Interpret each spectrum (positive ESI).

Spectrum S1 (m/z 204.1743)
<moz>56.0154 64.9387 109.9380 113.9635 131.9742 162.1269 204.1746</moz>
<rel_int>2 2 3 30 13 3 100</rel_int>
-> Best ion formula, uncertain: C14H22N+. This scan alone may not settle the call. RT = 574 s

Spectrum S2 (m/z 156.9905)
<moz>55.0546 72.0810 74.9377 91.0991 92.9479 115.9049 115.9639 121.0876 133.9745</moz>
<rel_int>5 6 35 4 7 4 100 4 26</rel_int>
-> Likely inorganic or metal-containing ion. (p = 0.80). RT = 574 s

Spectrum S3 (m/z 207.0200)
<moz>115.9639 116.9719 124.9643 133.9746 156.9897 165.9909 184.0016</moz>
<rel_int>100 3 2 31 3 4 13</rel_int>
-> Likely inorganic or metal-containing ion. This scan alone may not settle the call. (p = 0.78). RT = 575 s

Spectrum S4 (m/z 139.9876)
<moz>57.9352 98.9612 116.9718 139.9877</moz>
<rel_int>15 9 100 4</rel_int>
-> Likely inorganic or metal-containing ion. (p = 0.80). RT = 576 s

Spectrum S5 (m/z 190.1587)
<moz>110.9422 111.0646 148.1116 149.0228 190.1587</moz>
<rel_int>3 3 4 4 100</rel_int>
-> Composition C13H20N+; not identified further. This scan alone may not settle the call. RT = 580 s

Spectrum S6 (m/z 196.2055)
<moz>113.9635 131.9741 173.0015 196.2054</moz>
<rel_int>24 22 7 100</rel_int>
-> Likely inorganic or metal-containing ion. This scan alone may not settle the call. (p = 0.78). RT = 580 s

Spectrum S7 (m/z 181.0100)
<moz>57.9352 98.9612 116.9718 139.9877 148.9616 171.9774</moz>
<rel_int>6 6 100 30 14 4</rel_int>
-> Likely inorganic or metal-containing ion. (p = 0.80). RT = 580 s

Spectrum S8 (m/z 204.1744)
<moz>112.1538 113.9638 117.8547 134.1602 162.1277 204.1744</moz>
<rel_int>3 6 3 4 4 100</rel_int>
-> Best ion formula, uncertain: C14H22N+. RT = 584 s

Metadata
Source: Rattus norvegicus
Mass spectrometer: Q Exactive
Preparation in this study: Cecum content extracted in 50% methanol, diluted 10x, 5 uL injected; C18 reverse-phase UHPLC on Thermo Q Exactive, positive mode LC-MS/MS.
Material: cecum
Setting: site NY
Extract: 50% MeOH
Method: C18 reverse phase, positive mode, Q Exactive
Title: CMI - SEED - Cecum Metabolomics
